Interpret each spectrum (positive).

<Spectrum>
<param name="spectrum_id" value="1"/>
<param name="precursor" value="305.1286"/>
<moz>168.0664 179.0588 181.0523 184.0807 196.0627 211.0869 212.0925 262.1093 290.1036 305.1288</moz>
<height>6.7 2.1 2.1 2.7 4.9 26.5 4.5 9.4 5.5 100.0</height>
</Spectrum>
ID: Ion C19H17N2O2+, likely [M+H]+ of C19H16N2O2; structure open. This scan alone may not settle the call. Observed at 187 s.
Structure candidates for C19H16N2O2 [M+H]+, most likely first: Ceceline, COc1ccc2[nH]c3c(Cc4ccc(O)cc4)nccc3c2c1: 31%; COc1cc2c([nH]c3ccccc32)c(Cc2ccc(O)cc2)n1 (in silico): 3%; other: 66%
Annotated peaks: 196.0627 = C12H8N2O+•; 211.0869 = C13H11N2O+ loss of C6H6O; 262.1093 = C17H14N2O+•; 290.1036 = C18H14N2O2+•; 305.1288 = C19H17N2O2+ precursor

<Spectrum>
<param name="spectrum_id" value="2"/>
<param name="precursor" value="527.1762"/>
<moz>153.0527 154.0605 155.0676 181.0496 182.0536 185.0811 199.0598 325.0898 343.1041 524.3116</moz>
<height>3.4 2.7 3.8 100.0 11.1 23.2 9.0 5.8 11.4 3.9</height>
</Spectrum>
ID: Ion formula C24H31O13+; adduct and structure open. This scan alone may not settle the call. Observed at 187 s.
Structure candidates for C24H30O13 [M+H]+, most likely first: COc1cc(C(=O)OCC2OC(Oc3cc(OC)c(OC)c(OC)c3)C(O)C(O)C2O)cc(OC)c1O: 17%; other: 83%
Annotated peaks: 181.0496 = C9H9O4+; 185.0811 = C9H13O4+; 199.0598 = C9H11O5+

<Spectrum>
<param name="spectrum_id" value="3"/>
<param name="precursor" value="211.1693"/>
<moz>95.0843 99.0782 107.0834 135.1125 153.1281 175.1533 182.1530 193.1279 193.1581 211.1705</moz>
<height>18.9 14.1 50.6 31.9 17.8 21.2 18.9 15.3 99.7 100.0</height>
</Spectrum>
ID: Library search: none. No formula scored well. Neutral losses: H2O to 193.1581. Observed at 191 s.

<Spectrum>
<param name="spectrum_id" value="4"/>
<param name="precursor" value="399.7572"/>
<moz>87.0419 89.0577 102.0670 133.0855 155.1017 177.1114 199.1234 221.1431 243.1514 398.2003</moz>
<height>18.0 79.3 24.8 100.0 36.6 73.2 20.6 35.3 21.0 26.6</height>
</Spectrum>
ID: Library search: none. No formula scored well. Small ions: 133.0855 C6H13O3+. Often a marker: 133.0855 (polyethylene glycol unit); isomers are possible. Observed at 191 s.

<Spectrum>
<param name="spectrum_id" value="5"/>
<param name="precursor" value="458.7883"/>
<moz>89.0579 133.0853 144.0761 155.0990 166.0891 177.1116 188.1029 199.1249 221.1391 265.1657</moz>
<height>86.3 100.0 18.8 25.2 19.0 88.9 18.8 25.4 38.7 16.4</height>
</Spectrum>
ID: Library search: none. No formula scored well. Small ions: 144.0761 C5H10N3O2+, 133.0853 C6H13O3+. Often a marker: 133.0853 (polyethylene glycol unit); isomers are possible. Observed at 192 s.

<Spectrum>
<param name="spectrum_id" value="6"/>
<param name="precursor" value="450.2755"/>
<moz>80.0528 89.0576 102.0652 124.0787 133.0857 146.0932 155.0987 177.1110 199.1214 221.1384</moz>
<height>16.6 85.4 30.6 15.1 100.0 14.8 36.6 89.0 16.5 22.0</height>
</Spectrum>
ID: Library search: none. No formula scored well. Small ions: 133.0857 C6H13O3+. Often a marker: 133.0857 (polyethylene glycol unit); isomers are possible. Observed at 193 s.

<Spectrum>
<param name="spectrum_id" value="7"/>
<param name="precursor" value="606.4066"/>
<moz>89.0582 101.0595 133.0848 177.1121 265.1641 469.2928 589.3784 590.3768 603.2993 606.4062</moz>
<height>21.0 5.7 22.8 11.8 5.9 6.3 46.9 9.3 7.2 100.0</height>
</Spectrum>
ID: Best ion formula, uncertain: C27H60NO13+. Observed at 193 s.
Structure candidates for C27H56O13 [M+NH4]+, most likely first: CCCOCCOCCOCCOCCOCCOCCOCCOCCOCCOCCOCCOCCO: 14%; CC(C)OCCOCCOCCOCCOCCOCCOCCOCCOCCOCCOCCOCCO: 4%; other: 82%
Annotated peaks: 101.0595 = C5H9O2+; 133.0848 = C6H13O3+; 265.1641 = C12H25O6+; 589.3784 = C27H57O13+ loss of NH3; 606.4062 = C27H60NO13+ precursor

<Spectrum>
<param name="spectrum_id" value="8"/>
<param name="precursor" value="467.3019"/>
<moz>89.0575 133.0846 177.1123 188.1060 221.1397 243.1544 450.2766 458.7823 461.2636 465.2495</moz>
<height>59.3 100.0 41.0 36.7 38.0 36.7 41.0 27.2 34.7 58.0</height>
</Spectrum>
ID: Best ion formula, uncertain: C27H39N4O3+. Observed at 193 s.
